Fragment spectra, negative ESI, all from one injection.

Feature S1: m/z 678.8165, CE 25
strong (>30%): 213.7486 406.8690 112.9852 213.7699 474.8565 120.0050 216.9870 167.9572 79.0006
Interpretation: Likely inorganic or metal-containing ion. (p = 0.65). Eluted at 284 s.

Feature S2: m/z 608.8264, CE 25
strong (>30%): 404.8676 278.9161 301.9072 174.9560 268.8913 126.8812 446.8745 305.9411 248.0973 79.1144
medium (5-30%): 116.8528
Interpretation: Likely inorganic or metal-containing ion. (p = 0.65). Eluted at 284 s.

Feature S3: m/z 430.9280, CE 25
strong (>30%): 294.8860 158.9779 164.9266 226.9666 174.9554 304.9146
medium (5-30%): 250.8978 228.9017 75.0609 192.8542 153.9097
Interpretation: Likely inorganic or metal-containing ion. (p = 0.80) The spectrum may be mixed. Eluted at 284 s.

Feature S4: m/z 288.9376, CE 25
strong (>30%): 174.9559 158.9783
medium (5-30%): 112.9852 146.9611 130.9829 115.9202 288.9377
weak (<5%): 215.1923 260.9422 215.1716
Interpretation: Likely inorganic or metal-containing ion. (p = 0.80). Eluted at 285 s.

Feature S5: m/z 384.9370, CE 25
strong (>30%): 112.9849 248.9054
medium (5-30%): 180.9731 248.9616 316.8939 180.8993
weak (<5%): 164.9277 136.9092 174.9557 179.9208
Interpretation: Likely inorganic or metal-containing ion. (p = 0.80). Eluted at 285 s.

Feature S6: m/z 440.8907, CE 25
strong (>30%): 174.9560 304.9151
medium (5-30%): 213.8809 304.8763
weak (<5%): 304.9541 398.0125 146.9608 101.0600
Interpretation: Likely inorganic or metal-containing ion. This scan alone may not settle the call. (p = 0.78). Eluted at 285 s.

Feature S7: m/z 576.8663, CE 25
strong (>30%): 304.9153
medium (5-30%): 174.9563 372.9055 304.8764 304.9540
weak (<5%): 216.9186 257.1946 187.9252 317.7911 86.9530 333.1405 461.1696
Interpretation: Likely inorganic or metal-containing ion. (p = 0.80). Eluted at 285 s.

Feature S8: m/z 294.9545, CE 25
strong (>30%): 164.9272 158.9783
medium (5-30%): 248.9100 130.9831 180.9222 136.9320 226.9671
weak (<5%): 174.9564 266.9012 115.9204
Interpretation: Likely inorganic or metal-containing ion. (p = 0.80) The spectrum may be mixed. Eluted at 285 s.

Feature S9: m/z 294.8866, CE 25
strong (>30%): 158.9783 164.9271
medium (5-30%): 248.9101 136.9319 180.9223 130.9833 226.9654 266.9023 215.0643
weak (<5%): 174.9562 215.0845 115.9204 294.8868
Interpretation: Likely inorganic or metal-containing ion. (p = 0.80) The spectrum may be mixed. Eluted at 285 s.

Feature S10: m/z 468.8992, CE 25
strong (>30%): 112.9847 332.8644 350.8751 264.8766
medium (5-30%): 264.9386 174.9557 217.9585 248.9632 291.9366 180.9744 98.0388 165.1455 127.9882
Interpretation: Likely inorganic or metal-containing ion. (p = 0.80). Eluted at 285 s.

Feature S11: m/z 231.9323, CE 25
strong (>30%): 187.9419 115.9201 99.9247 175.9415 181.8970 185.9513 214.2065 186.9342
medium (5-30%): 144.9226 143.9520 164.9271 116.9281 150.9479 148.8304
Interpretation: Likely inorganic or metal-containing ion. (p = 0.80). Eluted at 286 s.

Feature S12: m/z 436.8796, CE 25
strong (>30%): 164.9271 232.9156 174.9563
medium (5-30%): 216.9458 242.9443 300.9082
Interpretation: Likely inorganic or metal-containing ion. (p = 0.80). Eluted at 286 s.

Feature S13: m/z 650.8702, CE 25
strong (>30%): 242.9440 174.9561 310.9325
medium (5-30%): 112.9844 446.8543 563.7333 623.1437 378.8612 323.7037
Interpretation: Likely inorganic or metal-containing ion. (p = 0.80). Eluted at 286 s.

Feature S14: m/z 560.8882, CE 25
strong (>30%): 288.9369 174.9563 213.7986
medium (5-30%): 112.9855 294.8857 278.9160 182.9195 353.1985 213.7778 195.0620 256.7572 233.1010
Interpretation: Likely inorganic or metal-containing ion. (p = 0.80). Eluted at 286 s.

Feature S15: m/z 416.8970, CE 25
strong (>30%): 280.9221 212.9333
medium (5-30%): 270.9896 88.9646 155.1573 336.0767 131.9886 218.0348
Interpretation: Likely inorganic or metal-containing ion. This scan alone may not settle the call. (p = 0.78). Eluted at 287 s.

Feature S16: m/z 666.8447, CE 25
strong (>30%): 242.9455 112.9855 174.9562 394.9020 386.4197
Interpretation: Likely inorganic or metal-containing ion. (p = 0.65). Eluted at 287 s.

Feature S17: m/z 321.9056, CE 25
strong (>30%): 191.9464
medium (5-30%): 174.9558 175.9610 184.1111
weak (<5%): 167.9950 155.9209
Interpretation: Likely inorganic or metal-containing ion. (p = 0.80). Eluted at 288 s.

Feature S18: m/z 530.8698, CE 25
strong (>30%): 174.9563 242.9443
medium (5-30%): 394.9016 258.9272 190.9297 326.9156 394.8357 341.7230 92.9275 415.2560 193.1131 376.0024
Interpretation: Likely inorganic or metal-containing ion. (p = 0.80). Eluted at 288 s.

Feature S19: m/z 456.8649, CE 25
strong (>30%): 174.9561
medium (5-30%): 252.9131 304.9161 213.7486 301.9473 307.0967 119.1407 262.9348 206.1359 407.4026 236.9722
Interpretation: Likely inorganic or metal-containing ion. (p = 0.80). Eluted at 288 s.

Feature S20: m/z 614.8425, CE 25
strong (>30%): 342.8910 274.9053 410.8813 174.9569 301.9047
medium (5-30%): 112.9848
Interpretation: Likely inorganic or metal-containing ion. (p = 0.80). Eluted at 289 s.

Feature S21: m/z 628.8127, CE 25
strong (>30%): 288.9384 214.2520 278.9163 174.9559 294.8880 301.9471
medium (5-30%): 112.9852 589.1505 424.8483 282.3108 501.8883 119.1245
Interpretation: Likely inorganic or metal-containing ion. (p = 0.65). Eluted at 289 s.

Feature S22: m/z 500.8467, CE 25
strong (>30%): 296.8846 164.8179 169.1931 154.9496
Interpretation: Likely inorganic or metal-containing ion. (p = 0.65). Eluted at 289 s.

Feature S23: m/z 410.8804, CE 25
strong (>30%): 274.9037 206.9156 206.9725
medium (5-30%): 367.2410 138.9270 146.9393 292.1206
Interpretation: Likely inorganic or metal-containing ion. (p = 0.80). Eluted at 289 s.

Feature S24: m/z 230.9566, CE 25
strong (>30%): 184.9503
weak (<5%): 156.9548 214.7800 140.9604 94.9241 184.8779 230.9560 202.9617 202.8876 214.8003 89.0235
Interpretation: Likely inorganic or metal-containing ion. (p = 0.80). Eluted at 289 s.

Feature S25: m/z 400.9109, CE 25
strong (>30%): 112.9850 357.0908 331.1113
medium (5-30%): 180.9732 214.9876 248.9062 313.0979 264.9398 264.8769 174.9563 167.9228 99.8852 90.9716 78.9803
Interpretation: Likely inorganic or metal-containing ion. (p = 0.80). Eluted at 289 s.

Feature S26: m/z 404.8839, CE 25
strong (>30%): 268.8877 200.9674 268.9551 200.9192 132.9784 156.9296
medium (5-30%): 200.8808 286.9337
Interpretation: Likely inorganic or metal-containing ion. (p = 0.65). Eluted at 290 s.

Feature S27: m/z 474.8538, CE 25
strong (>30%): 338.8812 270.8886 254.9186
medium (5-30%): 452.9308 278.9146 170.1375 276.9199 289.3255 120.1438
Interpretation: Likely inorganic or metal-containing ion. (p = 0.65). Eluted at 290 s.

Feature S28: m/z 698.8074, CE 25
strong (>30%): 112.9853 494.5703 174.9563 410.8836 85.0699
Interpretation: Likely inorganic or metal-containing ion. (p = 0.65). Eluted at 290 s.

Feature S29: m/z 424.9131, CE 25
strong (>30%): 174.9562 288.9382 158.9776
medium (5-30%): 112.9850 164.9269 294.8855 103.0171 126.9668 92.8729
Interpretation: Likely inorganic or metal-containing ion. (p = 0.80). Eluted at 290 s.

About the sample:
Sample origin: Homo sapiens
Mass spectrometer: ABI Sciex 6600 TripleTOF
Material: Cultured cells
Genotype: wild type
Strain: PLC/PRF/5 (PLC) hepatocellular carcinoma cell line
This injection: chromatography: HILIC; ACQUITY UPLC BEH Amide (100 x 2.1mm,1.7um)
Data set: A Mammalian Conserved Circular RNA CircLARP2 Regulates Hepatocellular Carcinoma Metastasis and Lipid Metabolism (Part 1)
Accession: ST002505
